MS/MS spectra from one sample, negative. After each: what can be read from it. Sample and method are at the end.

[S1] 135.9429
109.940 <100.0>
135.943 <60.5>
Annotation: Likely inorganic or metal-containing ion. (p = 0.65). tR 27.2 min. Energy setting: 35.

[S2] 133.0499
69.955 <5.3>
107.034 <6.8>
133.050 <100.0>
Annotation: Ion formula probably C5H9O4-. A better scan would help confirm this. (p = 0.77). tR 26.9 min. Energy setting: 35.
Peak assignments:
133.050 C5H9O4- precursor
107.034 C3H7O4- (C2H2 lost)

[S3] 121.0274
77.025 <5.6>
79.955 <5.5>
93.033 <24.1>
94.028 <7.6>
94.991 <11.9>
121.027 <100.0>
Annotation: Losses from the precursor: CO to 93.033. Small ions: 77.025 C2H5O3-. tR 27.7 min. Energy setting: 35.

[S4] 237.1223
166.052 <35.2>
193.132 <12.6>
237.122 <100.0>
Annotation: Ion formula probably C12H17N2O3-. A better scan would help confirm this. tR 27.5 min. Energy setting: 35.

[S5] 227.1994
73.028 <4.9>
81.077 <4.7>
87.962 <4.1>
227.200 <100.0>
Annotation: Ion formula probably C14H27O2-. A better scan would help confirm this. tR 27.6 min. Energy setting: 35.

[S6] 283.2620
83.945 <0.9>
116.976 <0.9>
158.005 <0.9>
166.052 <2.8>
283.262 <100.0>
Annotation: Ion formula probably C18H35O2-. tR 26.2 min. Energy setting: 35.

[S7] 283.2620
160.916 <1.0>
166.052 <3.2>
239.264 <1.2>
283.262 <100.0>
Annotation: Ion formula probably C18H35O2-. tR 27.8 min. Energy setting: 35.

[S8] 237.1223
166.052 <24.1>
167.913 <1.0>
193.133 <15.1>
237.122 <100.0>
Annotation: Ion formula probably C12H17N2O3-. A better scan would help confirm this. tR 26.7 min. Energy setting: 35.

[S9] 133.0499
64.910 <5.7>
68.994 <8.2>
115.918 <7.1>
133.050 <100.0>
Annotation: Ion formula C5H9O4-; adduct and structure open. tR 26.1 min. Energy setting: 35.

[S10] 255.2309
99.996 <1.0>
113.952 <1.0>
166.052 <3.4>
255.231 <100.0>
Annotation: Ion formula probably C16H31O2-. tR 27.9 min. Energy setting: 35.

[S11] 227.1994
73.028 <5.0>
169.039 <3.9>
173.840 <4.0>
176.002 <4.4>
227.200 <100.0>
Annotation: Ion formula probably C14H27O2-. A better scan would help confirm this. tR 26.6 min. Energy setting: 35.

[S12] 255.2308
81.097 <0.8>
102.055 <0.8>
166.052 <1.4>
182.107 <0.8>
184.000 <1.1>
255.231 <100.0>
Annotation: Ion formula probably C16H31O2-. tR 26.3 min. Energy setting: 35.

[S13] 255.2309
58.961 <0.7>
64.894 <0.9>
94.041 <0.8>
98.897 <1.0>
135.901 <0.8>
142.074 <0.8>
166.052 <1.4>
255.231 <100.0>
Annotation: Ion formula C16H31O2-; adduct and structure open. A better scan would help confirm this. tR 25.9 min. Energy setting: 35.

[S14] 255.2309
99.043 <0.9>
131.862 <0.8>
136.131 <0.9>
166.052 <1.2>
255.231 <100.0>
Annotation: Ion formula C16H31O2-; adduct and structure open. A better scan would help confirm this. tR 25.5 min. Energy setting: 35.

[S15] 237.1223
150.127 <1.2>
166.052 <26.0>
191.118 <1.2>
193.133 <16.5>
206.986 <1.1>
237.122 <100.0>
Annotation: Ion formula probably C12H17N2O3-. A better scan would help confirm this. tR 28.0 min. Energy setting: 35.

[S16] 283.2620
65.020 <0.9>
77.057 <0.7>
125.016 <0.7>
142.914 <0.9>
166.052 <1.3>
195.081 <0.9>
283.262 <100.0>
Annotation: Ion formula probably C18H35O2-. A better scan would help confirm this. tR 25.8 min. Energy setting: 35.

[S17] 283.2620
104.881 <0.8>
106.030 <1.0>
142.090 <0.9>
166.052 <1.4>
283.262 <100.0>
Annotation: Ion formula probably C18H35O2-. tR 27.0 min. Energy setting: 35.

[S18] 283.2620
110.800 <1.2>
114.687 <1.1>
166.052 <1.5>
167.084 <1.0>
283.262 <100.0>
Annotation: Ion formula C18H35O2-; adduct and structure open. A better scan would help confirm this. tR 26.6 min. Energy setting: 35.

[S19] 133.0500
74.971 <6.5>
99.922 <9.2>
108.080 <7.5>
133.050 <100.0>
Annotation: Ion formula C5H9O4-; adduct and structure open. tR 27.7 min. Energy setting: 35.

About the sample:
Source: Mus musculus
MS platform: Thermo Q Exactive Orbitrap
Preparation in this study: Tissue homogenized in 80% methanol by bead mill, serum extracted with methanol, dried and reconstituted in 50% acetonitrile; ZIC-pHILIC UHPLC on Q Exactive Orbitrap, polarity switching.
Time: embryonic day 15
Health: normal pregnancy (euglycemic)
Material: fetal brain
Genotype: wild type dam
Treatment: 13C-glucose infusion of dam for 3 hours
Dataset: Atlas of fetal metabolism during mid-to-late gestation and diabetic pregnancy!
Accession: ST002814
